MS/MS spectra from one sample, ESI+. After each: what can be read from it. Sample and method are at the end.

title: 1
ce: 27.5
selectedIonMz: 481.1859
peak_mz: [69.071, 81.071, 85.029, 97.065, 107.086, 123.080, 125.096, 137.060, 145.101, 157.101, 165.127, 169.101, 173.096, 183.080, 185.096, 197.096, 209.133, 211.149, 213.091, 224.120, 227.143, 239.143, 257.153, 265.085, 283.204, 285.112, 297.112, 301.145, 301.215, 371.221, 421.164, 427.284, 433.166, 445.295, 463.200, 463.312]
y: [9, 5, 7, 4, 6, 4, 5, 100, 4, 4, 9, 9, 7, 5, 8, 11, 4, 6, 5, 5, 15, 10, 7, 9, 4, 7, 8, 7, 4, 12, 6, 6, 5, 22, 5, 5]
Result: Ranked ion formulas (unconfirmed): C27H29O8+ 0.72. If C27H29O8+: fragments: 433.166 C26H25O6+, 421.164 C25H25O6+, 297.112 C18H17O4+, 285.112 C17H17O4+, 265.085 C17H13O3+, 257.153 C17H21O2+, 239.143 C17H19O+, 227.143 C16H19O+, 213.091 C14H13O2+, 211.149 C16H19+, 197.096 C14H13O+, 185.096 C13H13O+, 183.080 C13H11O+, 173.096 C12H13O+, 169.101 C13H13+, 165.127 C11H17O+, 157.101 C12H13+, 137.060 C8H9O2+, 125.096 C8H13O+, 107.086 C8H11+, 85.029 C4H5O2+, 81.071 C6H9+, 69.071 C5H9+.

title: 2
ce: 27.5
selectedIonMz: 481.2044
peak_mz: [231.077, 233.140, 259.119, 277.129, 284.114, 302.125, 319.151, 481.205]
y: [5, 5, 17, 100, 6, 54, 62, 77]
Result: Losses from the precursor: C6H10O5 to 319.151.

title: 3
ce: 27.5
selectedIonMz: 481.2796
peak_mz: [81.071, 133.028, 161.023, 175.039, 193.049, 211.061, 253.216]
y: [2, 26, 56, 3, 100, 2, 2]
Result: Ranked ion formulas (unconfirmed): C26H41O8+ 0.88. If right, neutral C26H40O8, [M+H]+. If C26H41O8+: main product ions: 193.049 C10H9O4+, 161.023 C9H5O3+, 133.028 C8H5O2+.

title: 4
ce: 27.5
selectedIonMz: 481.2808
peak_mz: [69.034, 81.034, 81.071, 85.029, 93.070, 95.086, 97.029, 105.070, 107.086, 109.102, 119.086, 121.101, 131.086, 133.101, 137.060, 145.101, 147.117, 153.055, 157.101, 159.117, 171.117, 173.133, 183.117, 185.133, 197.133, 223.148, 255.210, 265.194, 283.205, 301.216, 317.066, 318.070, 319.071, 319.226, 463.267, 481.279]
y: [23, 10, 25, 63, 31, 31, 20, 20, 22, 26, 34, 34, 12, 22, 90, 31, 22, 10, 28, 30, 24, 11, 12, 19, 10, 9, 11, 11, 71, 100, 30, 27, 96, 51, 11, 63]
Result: Fragments with one fitting formula: 173.133 C13H17+, 171.117 C13H15+, 159.117 C12H15+, 157.101 C12H13+, 153.055 C8H9O3+, 147.117 C11H15+, 145.101 C11H13+, 137.060 C8H9O2+, 133.101 C10H13+, 131.086 C10H11+, 121.101 C9H13+, 119.086 C9H11+, 109.102 C8H13+, 107.086 C8H11+, 105.070 C8H9+, 97.029 C5H5O2+, 95.086 C7H11+, 93.070 C7H9+.

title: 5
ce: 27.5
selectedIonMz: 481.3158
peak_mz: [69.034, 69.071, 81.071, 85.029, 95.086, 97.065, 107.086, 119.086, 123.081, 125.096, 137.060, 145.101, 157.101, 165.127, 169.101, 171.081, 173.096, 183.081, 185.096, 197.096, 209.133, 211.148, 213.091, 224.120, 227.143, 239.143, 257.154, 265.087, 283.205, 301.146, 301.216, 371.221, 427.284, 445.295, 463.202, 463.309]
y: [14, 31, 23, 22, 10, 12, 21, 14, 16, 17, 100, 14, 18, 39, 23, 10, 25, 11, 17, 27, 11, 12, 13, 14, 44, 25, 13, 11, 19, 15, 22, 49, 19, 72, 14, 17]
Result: Ion C27H45O7+, likely [M+H]+ of C27H44O7; structure open. (p = 0.78).
Assigned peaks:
  69.034 = C4H5O+
  69.071 = C5H9+
  81.071 = C6H9+
  85.029 = C4H5O2+
  95.086 = C7H11+
  97.065 = C6H9O+
  107.086 = C8H11+
  119.086 = C9H11+
  123.081 = C8H11O+
  125.096 = C8H13O+
  137.060 = C8H9O2+
  145.101 = C11H13+
  157.101 = C12H13+
  165.127 = C11H17O+
  169.101 = C13H13+
  171.081 = C12H11O+
  173.096 = C12H13O+
  183.081 = C13H11O+
  185.096 = C13H13O+
  197.096 = C14H13O+
  209.133 = C16H17+
  211.148 = C16H19+
  213.091 = C14H13O2+
  224.120 = C16H16O+•
  227.143 = C16H19O+
  239.143 = C17H19O+
  257.154 = C17H21O2+
  301.216 = C20H29O2+
  427.284 = C27H39O4+
  445.295 = C27H41O5+

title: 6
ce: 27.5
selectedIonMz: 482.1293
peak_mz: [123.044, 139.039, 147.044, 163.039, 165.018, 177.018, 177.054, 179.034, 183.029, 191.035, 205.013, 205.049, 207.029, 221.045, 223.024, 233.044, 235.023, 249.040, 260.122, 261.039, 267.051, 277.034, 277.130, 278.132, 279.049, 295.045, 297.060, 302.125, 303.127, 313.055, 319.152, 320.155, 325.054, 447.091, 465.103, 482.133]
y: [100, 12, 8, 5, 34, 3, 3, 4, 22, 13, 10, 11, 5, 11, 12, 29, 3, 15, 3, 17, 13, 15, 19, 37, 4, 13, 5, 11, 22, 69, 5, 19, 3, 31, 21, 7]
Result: Losses from the precursor: NH3 to 465.103. Fragments with one fitting formula: 139.039 C7H7O3+, 123.044 C7H7O2+.

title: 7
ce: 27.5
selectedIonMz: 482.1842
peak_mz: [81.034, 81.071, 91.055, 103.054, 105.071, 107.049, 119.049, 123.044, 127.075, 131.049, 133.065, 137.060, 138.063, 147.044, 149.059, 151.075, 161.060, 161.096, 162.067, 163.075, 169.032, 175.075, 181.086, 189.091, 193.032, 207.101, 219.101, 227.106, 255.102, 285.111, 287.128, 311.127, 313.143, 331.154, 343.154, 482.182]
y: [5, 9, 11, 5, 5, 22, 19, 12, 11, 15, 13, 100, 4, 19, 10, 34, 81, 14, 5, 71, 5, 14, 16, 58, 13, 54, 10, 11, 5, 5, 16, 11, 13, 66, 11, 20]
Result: Best ion formula, uncertain: C23H32NO8S+. (p = 0.83).
Assigned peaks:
  81.034 = C5H5O+
  81.071 = C6H9+
  91.055 = C7H7+
  103.054 = C8H7+
  105.071 = C8H9+
  107.049 = C7H7O+
  119.049 = C8H7O+
  123.044 = C7H7O2+
  127.075 = C7H11O2+
  131.049 = C9H7O+
  133.065 = C9H9O+
  137.060 = C8H9O2+
  147.044 = C9H7O2+
  149.059 = C9H9O2+
  151.075 = C9H11O2+
  161.060 = C10H9O2+
  161.096 = C11H13O+
  163.075 = C10H11O2+
  169.032 = C8H9O2S+
  175.075 = C11H11O2+
  181.086 = C10H13O3+
  189.091 = C12H13O2+
  193.032 = C10H9O2S+
  207.101 = C12H15O3+
  219.101 = C13H15O3+
  227.106 = C15H15O2+
  255.102 = C16H15O3+
  287.128 = C17H19O4+
  313.143 = C19H21O4+
  331.154 = C19H23O5+
  343.154 = C20H23O5+
  482.182 = precursor

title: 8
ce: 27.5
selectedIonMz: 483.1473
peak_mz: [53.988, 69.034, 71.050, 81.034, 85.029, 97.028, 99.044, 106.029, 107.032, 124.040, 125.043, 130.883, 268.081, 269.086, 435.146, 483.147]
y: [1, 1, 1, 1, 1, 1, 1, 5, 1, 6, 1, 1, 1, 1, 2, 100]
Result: Fragments with one fitting formula: 124.040 C6H6NO2+, 99.044 C5H7O2+, 97.028 C5H5O2+, 85.029 C4H5O2+, 81.034 C5H5O+.

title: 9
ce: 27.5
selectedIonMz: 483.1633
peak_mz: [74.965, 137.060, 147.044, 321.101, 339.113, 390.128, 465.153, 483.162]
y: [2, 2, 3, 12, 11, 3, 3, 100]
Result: Losses from the precursor: H2O to 465.153. Fragments with one fitting formula: 137.060 C8H9O2+.

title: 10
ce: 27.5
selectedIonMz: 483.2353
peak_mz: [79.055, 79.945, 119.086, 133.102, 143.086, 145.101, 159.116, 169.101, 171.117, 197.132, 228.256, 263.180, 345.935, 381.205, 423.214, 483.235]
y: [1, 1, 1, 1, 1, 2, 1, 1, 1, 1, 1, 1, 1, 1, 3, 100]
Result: Losses from the precursor: C2H4O2 to 423.214. Ranked ion formulas (unconfirmed): C26H36NaO7+ 0.57. If right, neutral C26H36O7, [M+Na]+. If C26H36NaO7+: main product ions: 423.214 C24H32NaO5+, 381.205 C22H30NaO4+, 263.180 C20H23+, 197.132 C15H17+, 171.117 C13H15+, 169.101 C13H13+, 145.101 C11H13+, 143.086 C11H11+, 133.102 C10H13+, 119.086 C9H11+, 79.055 C6H7+.

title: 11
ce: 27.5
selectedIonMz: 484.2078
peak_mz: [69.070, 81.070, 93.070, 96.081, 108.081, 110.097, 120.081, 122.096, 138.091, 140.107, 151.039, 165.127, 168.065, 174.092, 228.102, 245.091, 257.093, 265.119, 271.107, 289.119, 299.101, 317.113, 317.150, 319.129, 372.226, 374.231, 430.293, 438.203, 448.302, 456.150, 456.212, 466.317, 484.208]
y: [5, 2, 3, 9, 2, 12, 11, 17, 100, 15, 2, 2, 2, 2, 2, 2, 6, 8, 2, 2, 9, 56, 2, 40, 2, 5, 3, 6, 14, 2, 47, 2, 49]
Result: Ion C25H30N3O7+, likely [M+H]+ of C25H29N3O7; structure open. (p = 0.81).
Assigned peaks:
  69.070 = C5H9+
  96.081 = C6H10N+
  110.097 = C7H12N+
  120.081 = C8H10N+
  122.096 = C8H12N+
  138.091 = C8H12NO+
  140.107 = C8H14NO+
  257.093 = C14H13N2O3+
  265.119 = C13H17N2O4+
  317.113 = C16H17N2O5+
  319.129 = C16H19N2O5+
  438.203 = C24H28N3O5+
  456.212 = C24H30N3O6+
  484.208 = precursor

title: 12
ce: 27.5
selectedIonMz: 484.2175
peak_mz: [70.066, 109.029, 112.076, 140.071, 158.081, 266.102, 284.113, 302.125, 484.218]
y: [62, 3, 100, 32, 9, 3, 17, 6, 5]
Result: Fragments with one fitting formula: 158.081 C7H12NO3+, 140.071 C7H10NO2+, 112.076 C6H10NO+.

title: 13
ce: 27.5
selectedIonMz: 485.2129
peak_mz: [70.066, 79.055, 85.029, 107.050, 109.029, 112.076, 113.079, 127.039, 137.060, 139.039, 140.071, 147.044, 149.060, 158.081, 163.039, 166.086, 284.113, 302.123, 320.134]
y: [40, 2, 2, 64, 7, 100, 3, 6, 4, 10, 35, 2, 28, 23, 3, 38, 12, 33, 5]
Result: Fragments with one fitting formula: 158.081 C7H12NO3+, 140.071 C7H10NO2+, 139.039 C7H7O3+, 127.039 C6H7O3+, 112.076 C6H10NO+, 109.029 C6H5O2+, 107.050 C7H7O+.

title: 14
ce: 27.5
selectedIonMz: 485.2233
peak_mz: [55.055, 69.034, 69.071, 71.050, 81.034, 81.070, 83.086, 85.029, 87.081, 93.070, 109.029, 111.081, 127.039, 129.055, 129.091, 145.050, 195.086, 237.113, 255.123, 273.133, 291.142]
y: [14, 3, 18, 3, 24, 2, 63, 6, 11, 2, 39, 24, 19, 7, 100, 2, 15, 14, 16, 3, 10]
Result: Best ion formula, uncertain: C20H37O13+. (p = 0.60).
Assigned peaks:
  55.055 = C4H7+
  69.071 = C5H9+
  81.034 = C5H5O+
  83.086 = C6H11+
  85.029 = C4H5O2+
  87.081 = C5H11O+
  109.029 = C6H5O2+
  111.081 = C7H11O+
  127.039 = C6H7O3+
  129.055 = C6H9O3+
  129.091 = C7H13O2+
  195.086 = C7H15O6+
  237.113 = C13H17O4+
  255.123 = C13H19O5+

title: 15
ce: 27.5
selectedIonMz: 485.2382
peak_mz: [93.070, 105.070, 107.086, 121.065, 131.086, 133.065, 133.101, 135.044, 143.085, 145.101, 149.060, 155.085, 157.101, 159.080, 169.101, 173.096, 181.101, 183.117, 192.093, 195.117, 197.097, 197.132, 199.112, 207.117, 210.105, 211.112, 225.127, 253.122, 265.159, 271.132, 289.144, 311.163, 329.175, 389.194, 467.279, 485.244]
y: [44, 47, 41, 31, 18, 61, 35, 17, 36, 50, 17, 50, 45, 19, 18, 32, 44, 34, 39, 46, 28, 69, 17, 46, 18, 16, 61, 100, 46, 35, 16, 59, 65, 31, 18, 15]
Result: Best ion formula, uncertain: C24H37O10+. (p = 0.80).
Assigned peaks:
  93.070 = C7H9+
  105.070 = C8H9+
  107.086 = C8H11+
  121.065 = C8H9O+
  131.086 = C10H11+
  133.065 = C9H9O+
  133.101 = C10H13+
  135.044 = C8H7O2+
  143.085 = C11H11+
  145.101 = C11H13+
  149.060 = C9H9O2+
  155.085 = C12H11+
  157.101 = C12H13+
  159.080 = C11H11O+
  169.101 = C13H13+
  173.096 = C12H13O+
  181.101 = C14H13+
  183.117 = C14H15+
  192.093 = C15H12+•
  195.117 = C15H15+
  197.097 = C14H13O+
  197.132 = C15H17+
  199.112 = C14H15O+
  207.117 = C16H15+
  210.105 = C15H14O+•
  211.112 = C15H15O+
  225.127 = C16H17O+
  253.122 = C17H17O2+
  265.159 = C19H21O+
  289.144 = C17H21O4+
  485.244 = precursor

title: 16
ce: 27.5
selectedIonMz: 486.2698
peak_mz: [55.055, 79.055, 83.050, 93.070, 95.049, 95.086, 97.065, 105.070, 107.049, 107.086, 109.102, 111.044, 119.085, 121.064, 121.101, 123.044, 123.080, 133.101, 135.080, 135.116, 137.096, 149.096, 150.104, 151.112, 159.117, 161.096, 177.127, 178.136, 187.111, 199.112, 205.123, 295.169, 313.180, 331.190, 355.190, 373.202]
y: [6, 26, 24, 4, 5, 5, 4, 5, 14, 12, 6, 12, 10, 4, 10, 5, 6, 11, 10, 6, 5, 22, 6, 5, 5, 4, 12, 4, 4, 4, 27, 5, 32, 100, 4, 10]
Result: Best ion formula, uncertain: C24H40NO9+. (p = 0.67).
Assigned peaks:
  55.055 = C4H7+
  79.055 = C6H7+
  83.050 = C5H7O+
  93.070 = C7H9+
  95.049 = C6H7O+
  95.086 = C7H11+
  97.065 = C6H9O+
  105.070 = C8H9+
  107.049 = C7H7O+
  107.086 = C8H11+
  109.102 = C8H13+
  111.044 = C6H7O2+
  119.085 = C9H11+
  121.064 = C8H9O+
  121.101 = C9H13+
  123.044 = C7H7O2+
  123.080 = C8H11O+
  133.101 = C10H13+
  135.080 = C9H11O+
  135.116 = C10H15+
  137.096 = C9H13O+
  149.096 = C10H13O+
  151.112 = C10H15O+
  159.117 = C12H15+
  177.127 = C12H17O+
  199.112 = C14H15O+
  205.123 = C13H17O2+
  355.190 = C22H27O4+
  373.202 = C22H29O5+

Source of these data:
Organism listed for the study: Taxus wallichiana var. chinensis
Mass spectrometer: Q Exactive
Study: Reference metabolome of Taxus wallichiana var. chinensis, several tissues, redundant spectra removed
